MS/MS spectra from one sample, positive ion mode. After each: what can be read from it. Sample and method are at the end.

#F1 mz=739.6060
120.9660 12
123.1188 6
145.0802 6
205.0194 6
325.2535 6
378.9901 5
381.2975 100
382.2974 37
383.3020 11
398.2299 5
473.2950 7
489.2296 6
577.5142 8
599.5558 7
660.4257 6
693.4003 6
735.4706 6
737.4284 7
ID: Tentative composition C42H84NaO8+. This scan alone may not settle the call. RT 9.1 min.
Assigned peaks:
- 599.5558 C37H75O5+
- 577.5142 C35H70NaO4+
- 325.2535 C23H33O+

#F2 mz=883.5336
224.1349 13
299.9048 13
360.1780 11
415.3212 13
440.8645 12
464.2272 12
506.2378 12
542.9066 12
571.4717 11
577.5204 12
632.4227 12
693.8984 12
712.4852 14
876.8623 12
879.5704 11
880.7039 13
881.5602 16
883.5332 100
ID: Tentative composition C45H81NaO13P+. This ion alone may not settle the call. RT 9.5 min.
Assigned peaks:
- 883.5332 C45H81NaO13P+ (precursor)
- 577.5204 C37H69O4+
- 415.3212 C27H43O3+

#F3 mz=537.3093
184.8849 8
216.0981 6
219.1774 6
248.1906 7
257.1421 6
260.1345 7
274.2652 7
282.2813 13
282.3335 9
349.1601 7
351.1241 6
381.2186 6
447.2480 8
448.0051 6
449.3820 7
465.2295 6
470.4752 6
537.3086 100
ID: Tentative composition C31H47NaO4P+. This ion alone may not settle the call. RT 9.6 min.

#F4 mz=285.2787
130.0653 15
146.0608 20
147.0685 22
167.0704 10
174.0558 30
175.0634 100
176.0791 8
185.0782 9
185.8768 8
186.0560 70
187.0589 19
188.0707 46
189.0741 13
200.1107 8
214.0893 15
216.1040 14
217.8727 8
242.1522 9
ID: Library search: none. Formula: undetermined. RT 9.6 min.

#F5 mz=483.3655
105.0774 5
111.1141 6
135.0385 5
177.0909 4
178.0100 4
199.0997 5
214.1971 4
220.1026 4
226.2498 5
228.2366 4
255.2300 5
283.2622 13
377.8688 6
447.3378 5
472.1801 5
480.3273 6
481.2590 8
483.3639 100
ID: Tentative composition C26H52NaO6+. This ion alone may not settle the call. RT 9.7 min.

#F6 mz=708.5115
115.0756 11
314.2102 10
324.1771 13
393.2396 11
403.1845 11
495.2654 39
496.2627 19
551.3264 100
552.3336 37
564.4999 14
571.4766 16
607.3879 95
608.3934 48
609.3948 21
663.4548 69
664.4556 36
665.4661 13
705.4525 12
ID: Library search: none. Formula: undetermined. Mass differences fit C2H7N to 663.4548. RT 9.7 min.

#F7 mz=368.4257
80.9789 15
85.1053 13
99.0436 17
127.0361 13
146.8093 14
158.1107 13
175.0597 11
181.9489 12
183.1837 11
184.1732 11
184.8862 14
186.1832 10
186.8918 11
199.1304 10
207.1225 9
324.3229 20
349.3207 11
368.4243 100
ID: Tentative composition C25H54N+. This scan alone may not settle the call. Some main peaks are unassigned, so the spectrum may be mixed. RT 9.9 min.

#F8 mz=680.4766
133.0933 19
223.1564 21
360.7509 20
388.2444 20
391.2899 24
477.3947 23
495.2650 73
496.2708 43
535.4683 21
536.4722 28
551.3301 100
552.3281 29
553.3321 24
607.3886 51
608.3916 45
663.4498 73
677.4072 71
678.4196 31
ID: Tentative composition C42H67NO4P+. RT 10.0 min.

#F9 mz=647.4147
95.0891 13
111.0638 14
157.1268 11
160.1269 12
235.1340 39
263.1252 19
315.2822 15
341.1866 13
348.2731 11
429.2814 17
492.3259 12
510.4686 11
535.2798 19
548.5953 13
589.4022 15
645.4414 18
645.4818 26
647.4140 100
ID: Tentative composition C37H59O9+. RT 10.0 min.

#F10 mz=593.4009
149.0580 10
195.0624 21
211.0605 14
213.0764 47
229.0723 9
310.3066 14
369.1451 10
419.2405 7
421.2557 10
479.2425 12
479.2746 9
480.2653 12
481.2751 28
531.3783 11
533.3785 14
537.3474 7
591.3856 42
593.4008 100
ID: Tentative composition C32H58NaO8+. This scan alone may not settle the call. RT 10.1 min.

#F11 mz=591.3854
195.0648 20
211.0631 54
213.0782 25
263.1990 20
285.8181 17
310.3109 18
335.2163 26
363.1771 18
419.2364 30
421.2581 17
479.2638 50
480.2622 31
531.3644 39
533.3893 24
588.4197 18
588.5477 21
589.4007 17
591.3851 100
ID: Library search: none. Formula: undetermined. Mass differences fit C2H4O2 to 531.3644. RT 10.2 min.

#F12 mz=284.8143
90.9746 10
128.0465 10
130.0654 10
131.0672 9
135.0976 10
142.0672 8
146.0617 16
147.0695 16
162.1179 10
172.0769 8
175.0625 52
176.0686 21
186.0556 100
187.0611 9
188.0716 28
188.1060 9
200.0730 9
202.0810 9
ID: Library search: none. Formula: undetermined. RT 10.3 min.

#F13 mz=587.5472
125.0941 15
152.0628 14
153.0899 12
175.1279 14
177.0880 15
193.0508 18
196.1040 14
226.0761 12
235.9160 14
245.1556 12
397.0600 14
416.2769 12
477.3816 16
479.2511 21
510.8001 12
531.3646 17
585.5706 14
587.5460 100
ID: The ion is C36H72N2NaO2+. This ion alone may not settle the call. RT 10.4 min.

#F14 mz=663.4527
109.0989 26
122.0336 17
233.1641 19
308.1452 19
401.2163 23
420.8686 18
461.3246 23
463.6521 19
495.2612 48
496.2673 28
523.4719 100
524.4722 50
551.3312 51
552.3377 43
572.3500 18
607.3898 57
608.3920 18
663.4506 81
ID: The ion is C42H64O4P+. This scan alone may not settle the call. RT 10.4 min.

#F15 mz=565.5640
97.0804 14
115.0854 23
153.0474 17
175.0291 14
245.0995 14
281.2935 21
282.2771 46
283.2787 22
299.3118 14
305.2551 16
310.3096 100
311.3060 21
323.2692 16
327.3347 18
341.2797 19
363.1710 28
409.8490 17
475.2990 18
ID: The ion is C36H73N2O2+. This scan alone may not settle the call. RT 10.4 min.

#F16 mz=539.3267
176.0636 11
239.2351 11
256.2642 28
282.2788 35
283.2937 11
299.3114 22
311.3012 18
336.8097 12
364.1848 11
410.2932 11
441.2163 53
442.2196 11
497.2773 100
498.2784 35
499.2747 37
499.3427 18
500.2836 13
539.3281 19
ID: The ion is C31H49NaO4P+. This ion alone may not settle the call. RT 10.4 min.

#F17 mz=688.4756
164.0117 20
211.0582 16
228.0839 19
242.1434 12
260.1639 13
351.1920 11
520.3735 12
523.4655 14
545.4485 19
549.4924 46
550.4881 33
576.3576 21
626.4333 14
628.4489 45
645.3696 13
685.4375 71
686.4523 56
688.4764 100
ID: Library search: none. Formula: undetermined. Mass differences fit C2H4O2 to 628.4489. RT 10.4 min.

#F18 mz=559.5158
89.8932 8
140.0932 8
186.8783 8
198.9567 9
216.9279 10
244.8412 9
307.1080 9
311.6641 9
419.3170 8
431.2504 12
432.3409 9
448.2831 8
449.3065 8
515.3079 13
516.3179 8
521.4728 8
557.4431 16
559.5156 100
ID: Tentative composition C34H68N2NaO2+. This ion alone may not settle the call. RT 10.5 min.

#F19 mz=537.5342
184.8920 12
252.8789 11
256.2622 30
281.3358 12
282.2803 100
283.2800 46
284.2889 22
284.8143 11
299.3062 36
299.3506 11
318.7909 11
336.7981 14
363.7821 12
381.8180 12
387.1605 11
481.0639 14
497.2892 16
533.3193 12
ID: Tentative composition C34H69N2O2+. Some main peaks are unassigned, so the spectrum may be mixed. RT 10.5 min.

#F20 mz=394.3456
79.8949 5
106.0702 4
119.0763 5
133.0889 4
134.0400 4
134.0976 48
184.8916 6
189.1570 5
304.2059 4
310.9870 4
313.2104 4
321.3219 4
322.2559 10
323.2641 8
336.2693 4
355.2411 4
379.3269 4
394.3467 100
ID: Tentative composition C28H44N+. RT 10.6 min.

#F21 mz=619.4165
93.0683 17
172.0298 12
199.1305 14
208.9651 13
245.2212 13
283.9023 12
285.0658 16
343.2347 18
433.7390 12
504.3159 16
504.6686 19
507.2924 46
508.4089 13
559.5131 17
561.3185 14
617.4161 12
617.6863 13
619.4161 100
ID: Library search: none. Formula: undetermined. RT 10.6 min.

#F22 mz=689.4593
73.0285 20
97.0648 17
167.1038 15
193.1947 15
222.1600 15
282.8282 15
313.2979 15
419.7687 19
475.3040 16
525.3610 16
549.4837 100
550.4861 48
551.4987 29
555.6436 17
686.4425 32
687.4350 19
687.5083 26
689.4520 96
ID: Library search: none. Formula: undetermined. Low-mass fragments fit 73.0285 C3H5O2+. RT 10.6 min.

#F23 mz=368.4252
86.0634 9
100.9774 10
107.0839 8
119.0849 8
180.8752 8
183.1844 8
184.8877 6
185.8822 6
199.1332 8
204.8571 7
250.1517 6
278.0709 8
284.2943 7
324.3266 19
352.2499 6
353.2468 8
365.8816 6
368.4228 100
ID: The ion is C25H54N+. This scan alone may not settle the call. RT 10.7 min.

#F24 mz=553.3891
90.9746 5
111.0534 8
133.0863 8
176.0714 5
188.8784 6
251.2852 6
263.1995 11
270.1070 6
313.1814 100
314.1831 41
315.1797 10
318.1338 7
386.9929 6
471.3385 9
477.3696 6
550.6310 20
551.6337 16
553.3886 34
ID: Tentatively vitamin e succinate, Cc1c(C)c2c(c(C)c1OC(=O)CCC(=O)O)CCC(C)(CCCC(C)CCCC(C)CCCC(C)C)O2 or a related isomer (C33H54O5, [M+Na]+). This scan alone may not settle the call. RT 10.9 min.
Candidates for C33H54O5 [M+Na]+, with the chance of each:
- vitamin e succinate, Cc1c(C)c2c(c(C)c1OC(=O)CCC(=O)O)CCC(C)(CCCC(C)CCCC(C)CCCC(C)C)O2 53%
- other 47%
Assigned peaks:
- 553.3886 C33H54NaO5+ (precursor)
- 313.1814 C20H25O3+

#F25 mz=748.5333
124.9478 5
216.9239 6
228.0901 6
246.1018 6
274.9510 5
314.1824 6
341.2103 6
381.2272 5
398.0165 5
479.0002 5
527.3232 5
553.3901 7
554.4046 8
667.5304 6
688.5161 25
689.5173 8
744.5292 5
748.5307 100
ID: Tentative composition C41H75NNaO9+. This ion alone may not settle the call. RT 11.0 min.
Assigned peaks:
- 748.5307 C41H75NNaO9+ (precursor)
- 688.5161 C41H70NO7+ loss of H5NaO2
- 527.3232 C28H47O9+
- 381.2272 C21H33O6+
- 314.1824 C12H28NO8+

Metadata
Study organism: Homo sapiens
Instrument: maXis
Preparation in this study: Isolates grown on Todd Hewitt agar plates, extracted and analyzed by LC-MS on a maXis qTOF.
Study design: Clinical bacterial isolates from cystic fibrosis patients were grown on Todd Hewitt agar and profiled by LC-MS. Runs include isolates of several species plus blanks and mixed controls.
Medium: Todd Hewitt agar
Material: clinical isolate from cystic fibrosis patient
Data set: CF Strains Todd Hewitt Agar
